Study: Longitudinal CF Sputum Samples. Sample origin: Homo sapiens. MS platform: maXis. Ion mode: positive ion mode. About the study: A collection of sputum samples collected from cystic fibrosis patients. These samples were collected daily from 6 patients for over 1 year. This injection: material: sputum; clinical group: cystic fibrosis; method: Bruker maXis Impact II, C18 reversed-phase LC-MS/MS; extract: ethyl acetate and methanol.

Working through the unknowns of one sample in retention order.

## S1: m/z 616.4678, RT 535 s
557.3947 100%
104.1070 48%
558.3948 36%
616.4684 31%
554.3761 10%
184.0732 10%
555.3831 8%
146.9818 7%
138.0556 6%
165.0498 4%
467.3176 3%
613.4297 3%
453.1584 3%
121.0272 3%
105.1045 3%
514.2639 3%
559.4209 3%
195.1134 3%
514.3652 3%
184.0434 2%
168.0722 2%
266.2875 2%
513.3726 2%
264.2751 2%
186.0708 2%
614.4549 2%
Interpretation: Precursor loses C3H9N to 557.3947. Best ion formula, uncertain: C32H68NNaO6P+. This scan alone may not settle the call.

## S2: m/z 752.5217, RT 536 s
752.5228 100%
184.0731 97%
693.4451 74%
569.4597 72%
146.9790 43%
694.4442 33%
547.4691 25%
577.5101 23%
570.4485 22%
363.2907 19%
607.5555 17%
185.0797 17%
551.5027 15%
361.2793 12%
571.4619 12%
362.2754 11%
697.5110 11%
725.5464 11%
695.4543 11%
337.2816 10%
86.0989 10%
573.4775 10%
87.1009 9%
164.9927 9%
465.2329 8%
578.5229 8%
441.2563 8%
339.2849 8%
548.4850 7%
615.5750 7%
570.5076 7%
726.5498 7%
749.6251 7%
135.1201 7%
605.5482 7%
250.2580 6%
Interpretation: Precursor loses C3H9N to 693.4451. Fragments: 693.4451 C39H66O8P+, 547.4691 C35H63O4+. Best ion formula, uncertain: C42H75NO8P+. Estimated probability 0.58.

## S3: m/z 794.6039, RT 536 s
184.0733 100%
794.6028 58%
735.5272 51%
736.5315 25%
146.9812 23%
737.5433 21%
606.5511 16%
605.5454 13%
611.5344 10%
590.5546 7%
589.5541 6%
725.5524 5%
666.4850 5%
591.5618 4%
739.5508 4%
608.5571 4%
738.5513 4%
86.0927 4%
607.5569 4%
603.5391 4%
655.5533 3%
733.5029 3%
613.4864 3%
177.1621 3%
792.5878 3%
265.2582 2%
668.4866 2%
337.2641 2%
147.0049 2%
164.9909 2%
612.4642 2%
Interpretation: Precursor loses C3H9N to 735.5272. Tentatively the lipid PC O-38:5 (C46H84NO7P, [M+H]+). This scan alone may not settle the call. Estimated probability 0.69.

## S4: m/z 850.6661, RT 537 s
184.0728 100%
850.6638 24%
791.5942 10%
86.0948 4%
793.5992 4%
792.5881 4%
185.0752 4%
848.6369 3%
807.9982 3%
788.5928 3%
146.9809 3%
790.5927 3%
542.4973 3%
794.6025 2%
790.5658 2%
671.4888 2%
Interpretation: Ion C50H93NO7P+, likely [M+H]+ of C50H92NO7P; structure open. Estimated probability 0.73.

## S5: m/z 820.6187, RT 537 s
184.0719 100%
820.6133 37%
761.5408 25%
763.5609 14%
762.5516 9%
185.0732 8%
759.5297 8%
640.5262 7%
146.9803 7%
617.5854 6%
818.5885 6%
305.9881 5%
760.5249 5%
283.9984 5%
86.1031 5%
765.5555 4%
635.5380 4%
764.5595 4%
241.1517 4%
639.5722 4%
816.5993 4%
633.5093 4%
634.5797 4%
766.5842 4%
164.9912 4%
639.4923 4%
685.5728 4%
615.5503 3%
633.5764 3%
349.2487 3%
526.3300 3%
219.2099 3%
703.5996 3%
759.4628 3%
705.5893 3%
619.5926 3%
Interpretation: Precursor loses C3H9N to 761.5408. Fragments: 763.5609 C45H80O7P+, 761.5408 C45H78O7P+. Ion C48H87NO7P+, likely [M+H]+ of C48H86NO7P; structure open. Class: Glycerophospholipids. Estimated probability 0.83.

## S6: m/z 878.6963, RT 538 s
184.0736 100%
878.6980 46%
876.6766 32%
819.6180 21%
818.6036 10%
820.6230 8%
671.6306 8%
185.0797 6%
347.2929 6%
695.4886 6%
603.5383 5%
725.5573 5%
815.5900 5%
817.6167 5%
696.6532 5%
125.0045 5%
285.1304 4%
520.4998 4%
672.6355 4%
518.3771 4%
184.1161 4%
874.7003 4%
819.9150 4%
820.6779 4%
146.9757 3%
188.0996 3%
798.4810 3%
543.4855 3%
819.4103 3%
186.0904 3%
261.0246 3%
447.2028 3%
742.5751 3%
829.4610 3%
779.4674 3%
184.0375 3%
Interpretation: Precursor loses C3H9N to 819.6180. Fragment formulas: 819.6180 C49H88O7P+, 672.6355 C41H87NO3P+, 671.6306 C45H83O3+, 347.2929 C23H39O2+. Probably PC O-44:5, C52H96NO7P, as [M+H]+. Estimated probability 0.79.

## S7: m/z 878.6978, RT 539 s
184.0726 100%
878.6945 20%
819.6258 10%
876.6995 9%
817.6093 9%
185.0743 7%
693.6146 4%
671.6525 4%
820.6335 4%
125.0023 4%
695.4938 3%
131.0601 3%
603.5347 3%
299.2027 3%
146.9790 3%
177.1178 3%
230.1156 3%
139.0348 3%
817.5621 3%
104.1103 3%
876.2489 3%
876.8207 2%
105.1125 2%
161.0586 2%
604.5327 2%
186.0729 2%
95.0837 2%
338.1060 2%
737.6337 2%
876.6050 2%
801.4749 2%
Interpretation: Ion C52H97NO7P+, likely [M+H]+ of C52H96NO7P; structure open. Estimated probability 0.79.

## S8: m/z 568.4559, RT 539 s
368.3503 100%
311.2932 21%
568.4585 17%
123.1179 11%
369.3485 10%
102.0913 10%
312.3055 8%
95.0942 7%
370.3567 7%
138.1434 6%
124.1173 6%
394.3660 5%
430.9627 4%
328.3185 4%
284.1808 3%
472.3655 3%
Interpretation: Assigned ions: 368.3503 C23H46NO2+, 311.2932 C20H39O2+, 102.0913 C5H12NO+. Ion C33H62NO6+, likely [M+H]+ of C33H61NO6; structure open. Estimated probability 0.83.
Ranked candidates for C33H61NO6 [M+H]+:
21% CCCCCCCCCCCCCCCCCC(=O)OCCN1C(C)(C)CC(OC(=O)CCC(=O)O)CC1(C)C (in silico)
79% other

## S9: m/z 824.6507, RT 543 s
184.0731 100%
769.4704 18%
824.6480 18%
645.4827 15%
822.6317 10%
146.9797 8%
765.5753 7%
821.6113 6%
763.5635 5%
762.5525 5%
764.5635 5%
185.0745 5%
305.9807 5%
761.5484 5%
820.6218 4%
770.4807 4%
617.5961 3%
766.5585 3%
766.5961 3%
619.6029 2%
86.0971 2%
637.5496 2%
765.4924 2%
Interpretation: Tentatively the lipid PC O-40:4 (C48H90NO7P, [M+H]+). This scan alone may not settle the call. Estimated probability 0.69.

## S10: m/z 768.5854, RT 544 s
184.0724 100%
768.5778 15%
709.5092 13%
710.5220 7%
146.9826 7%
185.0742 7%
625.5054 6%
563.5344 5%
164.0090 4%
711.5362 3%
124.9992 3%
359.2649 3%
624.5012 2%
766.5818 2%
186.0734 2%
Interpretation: Precursor loses C3H9N to 709.5092. Ion C44H83NO7P+, likely [M+H]+ of C44H82NO7P; structure open. This scan alone may not settle the call. Estimated probability 0.76.

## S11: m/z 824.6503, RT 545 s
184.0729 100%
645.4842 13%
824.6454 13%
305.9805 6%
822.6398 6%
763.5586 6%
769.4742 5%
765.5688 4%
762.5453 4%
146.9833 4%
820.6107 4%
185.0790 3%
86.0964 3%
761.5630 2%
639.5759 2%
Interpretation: Tentatively the lipid PC O-40:4 (C48H90NO7P, [M+H]+). This scan alone may not settle the call. Estimated probability 0.69.

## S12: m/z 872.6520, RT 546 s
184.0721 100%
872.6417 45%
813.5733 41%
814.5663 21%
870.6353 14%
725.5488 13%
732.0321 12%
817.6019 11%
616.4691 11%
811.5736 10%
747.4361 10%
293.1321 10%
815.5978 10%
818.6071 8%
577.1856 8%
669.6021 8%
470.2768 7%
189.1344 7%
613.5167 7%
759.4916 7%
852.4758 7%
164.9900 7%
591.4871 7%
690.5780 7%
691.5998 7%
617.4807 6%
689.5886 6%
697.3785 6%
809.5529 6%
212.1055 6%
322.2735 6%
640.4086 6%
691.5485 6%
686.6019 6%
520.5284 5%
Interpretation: Precursor loses C3H9N to 813.5733. Best ion formula, uncertain: C52H91NO7P+. This scan alone may not settle the call. Estimated probability 0.73.

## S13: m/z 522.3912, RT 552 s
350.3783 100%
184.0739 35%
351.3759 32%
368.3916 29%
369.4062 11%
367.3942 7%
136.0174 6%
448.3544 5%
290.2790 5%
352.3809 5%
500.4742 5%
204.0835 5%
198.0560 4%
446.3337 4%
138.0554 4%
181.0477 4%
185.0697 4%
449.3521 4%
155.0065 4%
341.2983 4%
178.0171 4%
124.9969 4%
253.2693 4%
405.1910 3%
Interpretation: Best ion formula, uncertain: C27H57NO6P+. This scan alone may not settle the call.

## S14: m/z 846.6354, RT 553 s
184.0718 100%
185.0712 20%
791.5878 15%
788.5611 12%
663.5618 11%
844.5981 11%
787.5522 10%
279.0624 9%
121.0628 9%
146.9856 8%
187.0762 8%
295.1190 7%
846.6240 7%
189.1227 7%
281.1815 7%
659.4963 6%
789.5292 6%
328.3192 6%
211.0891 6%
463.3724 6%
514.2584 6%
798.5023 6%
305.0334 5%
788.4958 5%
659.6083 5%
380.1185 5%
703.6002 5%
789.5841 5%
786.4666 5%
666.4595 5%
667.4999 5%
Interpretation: Fragment formulas: 791.5878 C47H84O7P+, 703.6002 C48H79O3+, 667.4999 C39H72O6P+, 659.4963 C37H72O7P+, 463.3724 C29H51O4+, 328.3192 C20H42NO2+. Tentatively the lipid PC O-42:7 (C50H88NO7P, [M+H]+). Estimated probability 0.58.

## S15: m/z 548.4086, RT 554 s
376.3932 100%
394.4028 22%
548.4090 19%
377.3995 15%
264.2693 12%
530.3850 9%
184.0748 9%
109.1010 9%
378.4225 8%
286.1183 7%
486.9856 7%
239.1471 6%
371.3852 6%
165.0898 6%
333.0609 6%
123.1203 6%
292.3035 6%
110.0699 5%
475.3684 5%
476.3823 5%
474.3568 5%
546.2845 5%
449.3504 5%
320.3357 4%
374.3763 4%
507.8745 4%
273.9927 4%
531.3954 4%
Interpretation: Probably LPE O-24:2, C29H58NO6P, as [M+H]+. This scan alone may not settle the call. Estimated probability 0.76.
